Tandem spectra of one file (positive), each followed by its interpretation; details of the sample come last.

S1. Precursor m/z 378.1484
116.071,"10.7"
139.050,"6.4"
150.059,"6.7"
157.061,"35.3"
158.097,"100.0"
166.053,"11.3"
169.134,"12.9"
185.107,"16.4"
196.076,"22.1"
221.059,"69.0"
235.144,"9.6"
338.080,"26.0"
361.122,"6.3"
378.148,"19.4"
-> Likely formula C18H23N3O4S ([M+H]+, ion C18H24N3O4S+). Elutes at 1.6 min.
Assigned peaks: m/z 378.148 precursor; m/z 361.122 C18H21N2O4S+ (loss of NH3); m/z 235.144 C13H19N2O2+; m/z 185.107 C12H13N2+; m/z 169.134 C9H17N2O+; m/z 166.053 C5H12NO3S+; m/z 158.097 C11H12N+; m/z 157.061 C6H9N2O3+; m/z 150.059 C5H12NO2S+; m/z 139.050 C6H7N2O2+; m/z 116.071 C5H10NO2+
Candidates for C18H23N3O4S [M+H]+, with the chance of each: CC1NC(C(=O)NC(CC[S+](C)[O-])C(=O)O)Cc2c1[nH]c1ccccc21 (in silico) 10%; none of these 90%

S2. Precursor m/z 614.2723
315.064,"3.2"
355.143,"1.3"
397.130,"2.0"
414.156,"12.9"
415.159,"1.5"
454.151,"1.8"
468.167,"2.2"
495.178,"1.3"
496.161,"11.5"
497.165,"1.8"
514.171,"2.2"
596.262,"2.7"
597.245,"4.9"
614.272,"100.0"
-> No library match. Candidate ion formulas, none certain: C31H40N3O10+ 0.27. Losses from the precursor: NH3 to 597.245, H2O to 596.262. Elutes at 1.8 min.

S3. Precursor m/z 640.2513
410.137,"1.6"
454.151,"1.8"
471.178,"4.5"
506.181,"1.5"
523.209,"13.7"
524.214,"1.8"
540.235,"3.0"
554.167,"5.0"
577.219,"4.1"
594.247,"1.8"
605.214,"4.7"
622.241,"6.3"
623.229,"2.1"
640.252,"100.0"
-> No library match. Candidate ion formulas, none certain: C32H38N3O11+ 0.20. Losses from the precursor: H2O to 622.241, H2O + NH3 to 605.214, CH2O2 to 594.247. Elutes at 1.8 min.

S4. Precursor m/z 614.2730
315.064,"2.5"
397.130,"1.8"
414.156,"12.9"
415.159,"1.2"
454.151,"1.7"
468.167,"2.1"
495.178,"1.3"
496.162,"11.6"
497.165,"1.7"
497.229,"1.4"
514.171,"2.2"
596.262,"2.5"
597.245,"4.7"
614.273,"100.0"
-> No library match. Candidate ion formulas, none certain: C31H40N3O10+ 0.12. Losses from the precursor: NH3 to 597.245, H2O to 596.262. Elutes at 1.9 min.

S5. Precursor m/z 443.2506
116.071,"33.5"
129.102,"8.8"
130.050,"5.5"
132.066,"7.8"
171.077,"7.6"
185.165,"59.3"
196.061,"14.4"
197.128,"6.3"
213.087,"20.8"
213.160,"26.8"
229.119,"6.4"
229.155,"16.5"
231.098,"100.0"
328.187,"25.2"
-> Ion formula probably C20H35N4O7+. Elutes at 1.7 min.
Assigned peaks: m/z 328.187 C15H26N3O5+; m/z 231.098 C9H15N2O5+; m/z 229.155 C11H21N2O3+; m/z 229.119 C10H17N2O4+; m/z 213.160 C11H21N2O2+; m/z 213.087 C9H13N2O4+; m/z 197.128 C10H17N2O2+; m/z 196.061 C9H10NO4+; m/z 185.165 C10H21N2O+; m/z 171.077 C7H11N2O3+; m/z 132.066 C5H10NO3+; m/z 130.050 C5H8NO3+; m/z 129.102 C6H13N2O+; m/z 116.071 C5H10NO2+

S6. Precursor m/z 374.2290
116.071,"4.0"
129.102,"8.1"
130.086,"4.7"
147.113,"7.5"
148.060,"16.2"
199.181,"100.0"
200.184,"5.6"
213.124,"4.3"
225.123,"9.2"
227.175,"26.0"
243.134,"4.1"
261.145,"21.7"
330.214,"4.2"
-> [M+H]+ of C17H31N3O6; a weak lead is Leu-Ile-Glu, CCC(C)C(NC(=O)C(N)CC(C)C)C(=O)NC(CCC(=O)O)C(=O)O or something close to it. Elutes at 1.7 min.
Assigned peaks: m/z 261.145 C11H21N2O5+; m/z 243.134 C11H19N2O4+; m/z 227.175 C12H23N2O2+; m/z 225.123 C11H17N2O3+; m/z 213.124 C10H17N2O3+; m/z 199.181 C11H23N2O+; m/z 148.060 C5H10NO4+; m/z 147.113 C6H15N2O2+; m/z 130.086 C6H12NO2+; m/z 129.102 C6H13N2O+; m/z 116.071 C5H10NO2+
Candidates for C17H31N3O6 [M+H]+, with the chance of each: Leu-Leu-Glu, CC(C)CC(N)C(=O)NC(CC(C)C)C(=O)NC(CCC(=O)O)C(=O)O 15%; Ile-Ile-Glu, CCC(C)C(N)C(=O)NC(C(=O)NC(CCC(=O)O)C(=O)O)C(C)CC 6%; Ile-Leu-Glu, CCC(C)C(N)C(=O)NC(CC(C)C)C(=O)NC(CCC(=O)O)C(=O)O 4%; Leu-Ile-Glu, CCC(C)C(NC(=O)C(N)CC(C)C)C(=O)NC(CCC(=O)O)C(=O)O 3%; none of these 72%

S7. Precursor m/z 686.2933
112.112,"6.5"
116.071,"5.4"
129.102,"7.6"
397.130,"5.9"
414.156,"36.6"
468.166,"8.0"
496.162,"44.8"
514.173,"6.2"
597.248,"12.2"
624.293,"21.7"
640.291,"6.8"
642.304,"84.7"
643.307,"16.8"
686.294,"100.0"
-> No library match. Candidate ion formulas, none certain: C34H44N3O12+ 0.17. Losses from the precursor: CO2 to 642.304. By mass alone: 129.102 C6H13N2O+, 116.071 C5H10NO2+, 112.112 C7H14N+. Elutes at 1.7 min.

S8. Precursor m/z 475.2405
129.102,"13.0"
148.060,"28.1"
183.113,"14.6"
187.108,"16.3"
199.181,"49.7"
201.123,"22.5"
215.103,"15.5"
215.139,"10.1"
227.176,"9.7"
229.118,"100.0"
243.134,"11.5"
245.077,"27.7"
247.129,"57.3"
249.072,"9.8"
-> Ion formula probably C20H35N4O9+. This scan alone may not settle the call. Elutes at 1.7 min.
Assigned peaks: m/z 249.072 C8H13N2O7+; m/z 247.129 C10H19N2O5+; m/z 245.077 C9H13N2O6+; m/z 243.134 C11H19N2O4+; m/z 229.118 C10H17N2O4+; m/z 227.176 C12H23N2O2+; m/z 215.139 C10H19N2O3+; m/z 215.103 C9H15N2O4+; m/z 201.123 C9H17N2O3+; m/z 199.181 C11H23N2O+; m/z 187.108 C8H15N2O3+; m/z 183.113 C9H15N2O2+; m/z 148.060 C5H10NO4+; m/z 129.102 C6H13N2O+

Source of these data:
Sample origin: Streptomyces sp. YR375
Instrument: Q Exactive
Preparation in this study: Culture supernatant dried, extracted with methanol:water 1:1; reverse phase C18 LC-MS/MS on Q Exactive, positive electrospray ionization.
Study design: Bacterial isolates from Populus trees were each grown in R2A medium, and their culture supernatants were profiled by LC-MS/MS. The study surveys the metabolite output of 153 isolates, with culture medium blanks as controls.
Extract: methanol-water (1:1)
Medium: R2A
Method: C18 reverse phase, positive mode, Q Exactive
Strain: Streptomyces sp. YR375
Material: culture supernatant
Title: Populus trees 153 microbial isolates
Tags: Populus tree, Plant-microbiome
MassIVE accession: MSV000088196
